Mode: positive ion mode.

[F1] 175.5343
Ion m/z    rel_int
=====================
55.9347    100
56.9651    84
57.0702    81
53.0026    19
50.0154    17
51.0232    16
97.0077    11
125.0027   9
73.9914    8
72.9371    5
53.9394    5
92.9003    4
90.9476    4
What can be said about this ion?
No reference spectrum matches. No confident formula. RT 0.3 min.

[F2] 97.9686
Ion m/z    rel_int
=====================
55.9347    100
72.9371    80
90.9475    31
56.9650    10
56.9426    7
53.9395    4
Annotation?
Reads as inorganic or metal-containing ion. RT 0.3 min.

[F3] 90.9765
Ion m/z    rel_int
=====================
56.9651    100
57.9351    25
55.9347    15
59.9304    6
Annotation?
Reads as inorganic or metal-containing ion. RT 0.3 min.

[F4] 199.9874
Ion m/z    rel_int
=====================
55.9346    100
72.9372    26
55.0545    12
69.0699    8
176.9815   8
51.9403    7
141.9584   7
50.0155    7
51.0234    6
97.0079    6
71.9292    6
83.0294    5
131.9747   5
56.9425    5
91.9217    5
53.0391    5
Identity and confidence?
Reads as inorganic or metal-containing ion. RT 0.3 min.

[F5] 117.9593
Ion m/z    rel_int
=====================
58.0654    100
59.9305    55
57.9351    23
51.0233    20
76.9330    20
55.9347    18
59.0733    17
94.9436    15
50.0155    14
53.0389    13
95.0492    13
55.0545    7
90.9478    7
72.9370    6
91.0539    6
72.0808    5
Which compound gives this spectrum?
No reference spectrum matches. No confident formula. RT 0.3 min.

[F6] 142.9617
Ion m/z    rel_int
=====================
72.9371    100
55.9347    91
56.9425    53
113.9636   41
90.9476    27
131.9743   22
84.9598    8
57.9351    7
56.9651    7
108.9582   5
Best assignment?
Reads as inorganic or metal-containing ion. RT 0.3 min.

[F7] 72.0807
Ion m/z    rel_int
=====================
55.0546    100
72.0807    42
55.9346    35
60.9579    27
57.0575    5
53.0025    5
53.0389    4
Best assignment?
Composition C4H10N+; not identified further. RT 0.3 min.

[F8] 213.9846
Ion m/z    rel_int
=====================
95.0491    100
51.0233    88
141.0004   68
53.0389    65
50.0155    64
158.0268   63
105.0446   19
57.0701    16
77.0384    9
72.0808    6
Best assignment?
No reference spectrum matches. No confident formula. RT 0.3 min.

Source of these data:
Species: Homo sapiens
MS platform: Q Exactive
Material: plasma
Clinical group: first episode psychosis
Study: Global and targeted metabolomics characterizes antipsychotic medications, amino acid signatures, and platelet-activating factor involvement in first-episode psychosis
